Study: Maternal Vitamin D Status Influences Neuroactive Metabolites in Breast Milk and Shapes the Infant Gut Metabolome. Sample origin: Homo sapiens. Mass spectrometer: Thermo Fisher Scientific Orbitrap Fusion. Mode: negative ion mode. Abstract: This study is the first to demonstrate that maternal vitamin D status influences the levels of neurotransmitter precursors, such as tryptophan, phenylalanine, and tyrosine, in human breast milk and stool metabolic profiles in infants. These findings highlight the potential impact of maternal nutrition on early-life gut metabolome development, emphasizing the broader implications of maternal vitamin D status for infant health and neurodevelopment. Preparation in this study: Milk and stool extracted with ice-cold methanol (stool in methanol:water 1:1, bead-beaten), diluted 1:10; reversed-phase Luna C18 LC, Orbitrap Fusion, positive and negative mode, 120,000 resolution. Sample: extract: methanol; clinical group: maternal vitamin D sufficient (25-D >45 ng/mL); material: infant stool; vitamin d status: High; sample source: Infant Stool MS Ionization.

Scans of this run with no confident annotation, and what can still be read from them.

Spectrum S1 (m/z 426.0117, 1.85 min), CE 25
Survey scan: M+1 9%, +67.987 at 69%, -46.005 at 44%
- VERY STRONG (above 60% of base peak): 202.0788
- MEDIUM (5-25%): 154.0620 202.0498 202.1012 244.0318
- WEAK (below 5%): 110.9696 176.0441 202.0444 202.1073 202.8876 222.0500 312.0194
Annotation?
No confident match or formula.

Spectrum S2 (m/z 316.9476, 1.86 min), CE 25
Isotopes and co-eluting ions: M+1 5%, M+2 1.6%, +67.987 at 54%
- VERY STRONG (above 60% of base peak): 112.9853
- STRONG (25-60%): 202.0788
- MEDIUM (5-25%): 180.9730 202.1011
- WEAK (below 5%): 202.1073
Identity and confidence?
Likely inorganic or metal-containing ion.

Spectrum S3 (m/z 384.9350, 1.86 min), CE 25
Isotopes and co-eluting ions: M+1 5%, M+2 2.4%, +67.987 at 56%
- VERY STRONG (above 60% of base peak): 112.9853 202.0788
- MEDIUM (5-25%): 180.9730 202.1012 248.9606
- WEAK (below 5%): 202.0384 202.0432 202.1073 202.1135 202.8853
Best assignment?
Likely inorganic or metal-containing ion.

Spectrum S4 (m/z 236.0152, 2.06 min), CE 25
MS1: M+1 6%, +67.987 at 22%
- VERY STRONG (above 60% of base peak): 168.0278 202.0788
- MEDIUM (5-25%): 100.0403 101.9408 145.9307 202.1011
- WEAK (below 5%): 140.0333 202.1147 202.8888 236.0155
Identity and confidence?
Probably not a sample metabolite as such: salt cluster ion, C6H8NO6Na2-.

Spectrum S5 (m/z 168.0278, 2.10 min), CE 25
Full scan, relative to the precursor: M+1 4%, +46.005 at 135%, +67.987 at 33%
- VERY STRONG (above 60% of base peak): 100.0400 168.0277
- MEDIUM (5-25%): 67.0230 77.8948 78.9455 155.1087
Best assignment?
[M+Na-2H]- of C5H9NO4, probably glutamic acid, NC(CCC(=O)O)C(=O)O. Class: Carboxylic acids and derivatives. This ion alone may not settle the call.
Annotated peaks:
  100.0400: C4H6NO2- loss of CHNaO2
  168.0277: precursor

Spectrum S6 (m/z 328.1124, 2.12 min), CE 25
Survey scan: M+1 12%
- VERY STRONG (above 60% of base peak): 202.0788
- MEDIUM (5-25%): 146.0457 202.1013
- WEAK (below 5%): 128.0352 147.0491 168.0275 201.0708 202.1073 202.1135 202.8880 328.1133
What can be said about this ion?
Formula candidates: C17H18N3O2S- 0.30.

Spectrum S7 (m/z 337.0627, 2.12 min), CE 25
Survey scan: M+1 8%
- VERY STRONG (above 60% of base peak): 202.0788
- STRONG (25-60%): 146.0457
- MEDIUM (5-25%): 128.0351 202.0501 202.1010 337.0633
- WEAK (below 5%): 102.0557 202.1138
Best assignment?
No confident match or formula.

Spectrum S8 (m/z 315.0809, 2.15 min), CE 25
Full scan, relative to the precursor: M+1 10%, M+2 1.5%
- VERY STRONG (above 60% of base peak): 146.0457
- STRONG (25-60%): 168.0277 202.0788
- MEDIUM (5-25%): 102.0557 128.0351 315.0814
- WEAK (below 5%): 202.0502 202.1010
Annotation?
Not annotated.

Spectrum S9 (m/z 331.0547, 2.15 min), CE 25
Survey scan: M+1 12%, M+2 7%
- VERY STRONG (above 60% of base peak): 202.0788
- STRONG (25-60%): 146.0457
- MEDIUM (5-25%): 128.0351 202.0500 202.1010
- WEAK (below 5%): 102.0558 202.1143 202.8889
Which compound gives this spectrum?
No annotation.

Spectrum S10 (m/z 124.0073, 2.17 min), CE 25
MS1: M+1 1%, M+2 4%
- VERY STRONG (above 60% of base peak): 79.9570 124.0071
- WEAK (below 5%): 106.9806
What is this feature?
[M-H]- of C2H7NO3S; a weak lead is Taurine, NCCS(=O)(=O)O or something close to it.
Possible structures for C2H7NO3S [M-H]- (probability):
  Taurine, NCCS(=O)(=O)O 0.48
  none of these 0.52

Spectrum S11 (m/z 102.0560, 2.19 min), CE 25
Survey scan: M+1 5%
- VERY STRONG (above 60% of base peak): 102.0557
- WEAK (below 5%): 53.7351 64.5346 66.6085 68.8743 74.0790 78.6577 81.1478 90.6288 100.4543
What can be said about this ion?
The ion is C4H8NO2-. May be an in-source fragment.

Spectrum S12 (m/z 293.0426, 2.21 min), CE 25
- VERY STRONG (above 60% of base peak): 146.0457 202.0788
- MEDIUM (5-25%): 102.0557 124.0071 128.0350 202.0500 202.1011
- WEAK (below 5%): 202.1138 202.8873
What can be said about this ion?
Unknown. The spectrum may be mixed.

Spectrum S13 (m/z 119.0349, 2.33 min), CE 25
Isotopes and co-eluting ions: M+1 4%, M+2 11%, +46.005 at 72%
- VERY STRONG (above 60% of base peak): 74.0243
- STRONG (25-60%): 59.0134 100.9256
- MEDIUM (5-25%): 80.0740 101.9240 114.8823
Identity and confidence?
The ion is C4H7O4-.

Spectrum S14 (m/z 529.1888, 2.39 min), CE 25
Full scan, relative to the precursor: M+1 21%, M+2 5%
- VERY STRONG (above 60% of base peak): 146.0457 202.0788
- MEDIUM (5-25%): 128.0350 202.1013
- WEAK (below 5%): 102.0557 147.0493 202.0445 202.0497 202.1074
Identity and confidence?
No confident match or formula.

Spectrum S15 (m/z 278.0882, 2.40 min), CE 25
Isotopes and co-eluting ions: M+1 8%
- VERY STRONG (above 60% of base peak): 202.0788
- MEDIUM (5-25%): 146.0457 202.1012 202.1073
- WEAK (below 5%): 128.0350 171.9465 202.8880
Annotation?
Mass differences fit C5H8O4 to 146.0457.
